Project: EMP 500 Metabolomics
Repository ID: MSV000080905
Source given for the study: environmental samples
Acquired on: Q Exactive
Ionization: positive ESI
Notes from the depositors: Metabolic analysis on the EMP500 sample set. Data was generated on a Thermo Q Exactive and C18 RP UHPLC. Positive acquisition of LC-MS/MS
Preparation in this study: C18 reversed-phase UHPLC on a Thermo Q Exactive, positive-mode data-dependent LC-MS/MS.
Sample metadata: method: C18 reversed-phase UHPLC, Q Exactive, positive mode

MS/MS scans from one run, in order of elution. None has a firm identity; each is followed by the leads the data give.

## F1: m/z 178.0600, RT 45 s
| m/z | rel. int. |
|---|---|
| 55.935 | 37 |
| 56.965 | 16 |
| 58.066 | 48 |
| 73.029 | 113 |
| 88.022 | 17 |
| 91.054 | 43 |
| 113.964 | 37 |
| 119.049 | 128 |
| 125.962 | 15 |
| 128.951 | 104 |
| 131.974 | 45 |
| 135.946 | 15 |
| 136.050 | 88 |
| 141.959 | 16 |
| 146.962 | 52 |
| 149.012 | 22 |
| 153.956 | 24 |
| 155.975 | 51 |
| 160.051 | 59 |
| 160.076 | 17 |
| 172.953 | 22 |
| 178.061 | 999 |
Ion formula probably C8H8N3O2+. This spectrum alone may not be enough to confirm it.

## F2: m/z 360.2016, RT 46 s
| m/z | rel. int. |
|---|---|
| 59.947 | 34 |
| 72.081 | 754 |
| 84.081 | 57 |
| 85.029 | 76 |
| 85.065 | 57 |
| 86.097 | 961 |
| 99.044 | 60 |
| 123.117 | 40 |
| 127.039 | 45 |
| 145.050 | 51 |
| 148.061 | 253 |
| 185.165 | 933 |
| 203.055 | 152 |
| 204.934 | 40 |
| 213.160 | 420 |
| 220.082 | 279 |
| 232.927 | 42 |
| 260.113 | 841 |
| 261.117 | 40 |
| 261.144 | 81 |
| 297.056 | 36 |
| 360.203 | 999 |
C17H30NO7+; most likely C17H29NO7 as [M+H]+. No structure assigned. A better scan would help confirm this.
Candidates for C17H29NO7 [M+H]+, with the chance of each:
CC1(C)CC(OC(=O)CC(CC(=O)O)C(=O)O)CC(C)(C)N1CCO (in silico) 0.11
none of these 0.89
Fragment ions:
72.081: C4H10N+
84.081: C5H10N+
85.029: C4H5O2+
85.065: C5H9O+
86.097: C5H12N+
99.044: C5H7O2+
123.117: C9H15+
127.039: C6H7O3+
145.050: C6H9O4+
148.061: C5H10NO4+
203.055: C8H11O6+
220.082: C8H14NO6+
260.113: C11H18NO6+
360.203: C17H30NO7+ (precursor)

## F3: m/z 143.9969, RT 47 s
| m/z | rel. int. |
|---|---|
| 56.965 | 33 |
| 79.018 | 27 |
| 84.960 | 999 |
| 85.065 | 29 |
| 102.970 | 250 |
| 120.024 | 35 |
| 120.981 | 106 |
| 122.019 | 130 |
Reads as inorganic or metal-containing ion.

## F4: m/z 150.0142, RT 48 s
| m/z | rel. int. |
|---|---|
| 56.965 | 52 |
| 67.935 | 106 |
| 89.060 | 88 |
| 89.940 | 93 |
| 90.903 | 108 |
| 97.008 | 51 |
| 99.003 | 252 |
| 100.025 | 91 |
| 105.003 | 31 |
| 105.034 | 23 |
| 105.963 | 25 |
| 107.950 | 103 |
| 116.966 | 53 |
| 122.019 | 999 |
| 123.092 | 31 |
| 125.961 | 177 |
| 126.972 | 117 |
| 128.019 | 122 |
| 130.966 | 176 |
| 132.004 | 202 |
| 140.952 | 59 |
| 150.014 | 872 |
Reads as inorganic or metal-containing ion. A better scan would help confirm this.

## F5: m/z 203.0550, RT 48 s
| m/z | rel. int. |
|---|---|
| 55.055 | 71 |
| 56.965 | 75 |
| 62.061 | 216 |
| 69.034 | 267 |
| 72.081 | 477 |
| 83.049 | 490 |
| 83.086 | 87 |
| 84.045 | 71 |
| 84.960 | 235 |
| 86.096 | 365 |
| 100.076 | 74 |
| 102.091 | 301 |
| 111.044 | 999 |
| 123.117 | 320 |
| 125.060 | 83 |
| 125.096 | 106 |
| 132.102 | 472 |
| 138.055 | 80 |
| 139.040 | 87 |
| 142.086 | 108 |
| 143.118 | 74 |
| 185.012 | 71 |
By mass alone: 139.040 C7H7O3+, 84.045 C4H6NO+, 83.049 C5H7O+, 69.034 C4H5O+, 55.055 C4H7+.

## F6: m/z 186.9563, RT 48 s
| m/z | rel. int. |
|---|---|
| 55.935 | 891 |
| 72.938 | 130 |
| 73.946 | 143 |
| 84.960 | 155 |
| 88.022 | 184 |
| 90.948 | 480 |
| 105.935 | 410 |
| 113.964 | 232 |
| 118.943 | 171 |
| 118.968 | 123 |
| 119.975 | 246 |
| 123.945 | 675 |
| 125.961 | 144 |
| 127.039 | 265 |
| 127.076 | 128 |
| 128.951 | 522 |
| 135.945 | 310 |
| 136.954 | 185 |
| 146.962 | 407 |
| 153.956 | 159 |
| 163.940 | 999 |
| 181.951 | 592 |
Reads as inorganic or metal-containing ion.

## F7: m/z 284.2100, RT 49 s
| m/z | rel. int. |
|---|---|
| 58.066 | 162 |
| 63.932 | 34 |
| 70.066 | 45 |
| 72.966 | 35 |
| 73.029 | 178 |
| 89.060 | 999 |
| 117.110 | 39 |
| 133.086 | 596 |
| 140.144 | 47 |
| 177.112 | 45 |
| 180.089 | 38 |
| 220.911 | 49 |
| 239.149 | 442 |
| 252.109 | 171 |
By mass alone: 73.029 C3H5O2+, 58.066 C3H8N+.

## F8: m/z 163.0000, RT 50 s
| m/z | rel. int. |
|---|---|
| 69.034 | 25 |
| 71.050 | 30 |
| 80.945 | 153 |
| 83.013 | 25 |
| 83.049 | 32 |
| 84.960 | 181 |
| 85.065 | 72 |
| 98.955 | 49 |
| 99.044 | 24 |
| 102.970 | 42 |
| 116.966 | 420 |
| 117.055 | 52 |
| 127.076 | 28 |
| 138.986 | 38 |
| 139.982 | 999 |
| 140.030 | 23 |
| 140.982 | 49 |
Reads as inorganic or metal-containing ion.
